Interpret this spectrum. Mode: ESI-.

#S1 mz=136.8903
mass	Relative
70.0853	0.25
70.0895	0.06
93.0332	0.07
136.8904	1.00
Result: Likely inorganic or metal-containing ion. A better scan would help confirm this. Estimated probability 0.78. Retention 2.1 min. Energy setting: 21.5.

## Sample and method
Source: Solanum lycopersicum
MS platform: Thermo Q Exactive Plus Orbitrap
Study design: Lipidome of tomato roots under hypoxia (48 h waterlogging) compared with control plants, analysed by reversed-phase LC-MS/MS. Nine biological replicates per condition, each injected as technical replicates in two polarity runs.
Run details: material: roots; method: C30 reversed phase, negative mode; extract: isopropanol/chloroform/methanol lipid extraction; strain: Moneymaker; treatment: hypoxia (48 h waterlogging)
Study: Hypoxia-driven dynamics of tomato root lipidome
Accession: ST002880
